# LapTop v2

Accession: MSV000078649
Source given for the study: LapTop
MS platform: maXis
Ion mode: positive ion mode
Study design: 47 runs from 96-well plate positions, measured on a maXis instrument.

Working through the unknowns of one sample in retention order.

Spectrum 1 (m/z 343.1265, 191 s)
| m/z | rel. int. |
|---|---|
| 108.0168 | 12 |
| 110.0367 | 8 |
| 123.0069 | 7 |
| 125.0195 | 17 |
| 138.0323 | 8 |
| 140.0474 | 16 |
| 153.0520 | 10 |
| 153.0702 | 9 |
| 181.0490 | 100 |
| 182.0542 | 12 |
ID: Ion formula probably C18H19N2O5+. This scan alone may not settle the call.
Annotated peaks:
181.0490: C9H9O4+
153.0702: C12H9+
140.0474: C7H8O3+•

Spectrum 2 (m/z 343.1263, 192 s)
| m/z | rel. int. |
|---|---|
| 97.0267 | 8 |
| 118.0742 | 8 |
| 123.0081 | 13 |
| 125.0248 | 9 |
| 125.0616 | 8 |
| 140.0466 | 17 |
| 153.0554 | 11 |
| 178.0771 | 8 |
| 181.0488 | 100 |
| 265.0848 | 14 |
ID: Ion formula probably C18H19N2O5+. This scan alone may not settle the call.
Annotated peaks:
181.0488: C9H9O4+
153.0554: C8H9O3+
140.0466: C7H8O3+•

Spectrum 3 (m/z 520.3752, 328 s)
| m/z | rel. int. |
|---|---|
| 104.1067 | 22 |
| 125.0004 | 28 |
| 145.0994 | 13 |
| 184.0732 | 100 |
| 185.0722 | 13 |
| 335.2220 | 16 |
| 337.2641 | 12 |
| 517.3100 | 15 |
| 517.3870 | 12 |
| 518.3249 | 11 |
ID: Ion formula probably C27H55NO6P+.
Annotated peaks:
184.0732: C5H15NO4P+
125.0004: C2H6O4P+
104.1067: C5H14NO+

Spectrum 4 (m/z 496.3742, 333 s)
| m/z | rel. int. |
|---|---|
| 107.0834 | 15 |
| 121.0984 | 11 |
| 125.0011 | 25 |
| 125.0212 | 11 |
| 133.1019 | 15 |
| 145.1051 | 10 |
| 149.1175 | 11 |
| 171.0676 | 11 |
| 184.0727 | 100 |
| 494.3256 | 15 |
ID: Ion formula probably C25H55NO6P+.
Annotated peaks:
184.0727: C5H15NO4P+
149.1175: C7H17O3+
133.1019: C10H13+

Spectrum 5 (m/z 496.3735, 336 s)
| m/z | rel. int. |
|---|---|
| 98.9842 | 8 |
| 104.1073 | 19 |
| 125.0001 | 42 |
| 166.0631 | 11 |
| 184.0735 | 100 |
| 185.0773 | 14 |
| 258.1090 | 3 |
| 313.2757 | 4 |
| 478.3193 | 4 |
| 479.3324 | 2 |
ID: Ion formula probably C25H55NO6P+. Class: Glycerophospholipids.
Annotated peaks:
184.0735: C5H15NO4P+
166.0631: C5H13NO3P+
125.0001: C2H6O4P+
104.1073: C5H14NO+
98.9842: H4O4P+

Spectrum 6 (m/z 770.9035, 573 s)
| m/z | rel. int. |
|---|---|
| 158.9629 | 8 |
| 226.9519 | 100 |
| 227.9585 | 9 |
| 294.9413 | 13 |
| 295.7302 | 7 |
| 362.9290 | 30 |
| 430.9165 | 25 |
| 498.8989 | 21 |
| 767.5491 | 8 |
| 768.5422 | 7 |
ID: Likely salt cluster ion: C12H22O20P2Na8K+.

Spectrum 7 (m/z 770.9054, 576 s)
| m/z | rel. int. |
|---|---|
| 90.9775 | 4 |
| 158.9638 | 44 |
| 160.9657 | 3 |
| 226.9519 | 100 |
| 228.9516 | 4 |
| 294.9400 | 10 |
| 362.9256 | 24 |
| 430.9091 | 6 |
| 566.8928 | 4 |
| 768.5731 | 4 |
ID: Likely salt cluster ion: C12H22O20P2Na8K+.

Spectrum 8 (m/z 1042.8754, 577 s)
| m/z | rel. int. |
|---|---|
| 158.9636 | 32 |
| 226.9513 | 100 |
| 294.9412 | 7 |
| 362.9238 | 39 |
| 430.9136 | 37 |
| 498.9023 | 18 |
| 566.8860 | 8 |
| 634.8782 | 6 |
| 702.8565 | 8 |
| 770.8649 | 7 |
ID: Likely salt cluster ion: C18H30O28S2Na9K2+.

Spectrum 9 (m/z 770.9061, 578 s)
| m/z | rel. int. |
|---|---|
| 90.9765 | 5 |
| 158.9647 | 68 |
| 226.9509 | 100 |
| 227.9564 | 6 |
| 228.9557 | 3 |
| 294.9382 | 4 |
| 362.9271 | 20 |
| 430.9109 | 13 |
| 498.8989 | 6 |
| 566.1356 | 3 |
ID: Likely salt cluster ion: C12H22O20P2Na8K+.

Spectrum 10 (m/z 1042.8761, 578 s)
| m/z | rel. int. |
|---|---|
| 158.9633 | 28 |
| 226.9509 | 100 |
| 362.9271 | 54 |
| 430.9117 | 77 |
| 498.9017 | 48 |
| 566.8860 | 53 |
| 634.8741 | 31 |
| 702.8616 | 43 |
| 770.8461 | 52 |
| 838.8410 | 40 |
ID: Likely salt cluster ion: C18H32O28P2Na9K2+.
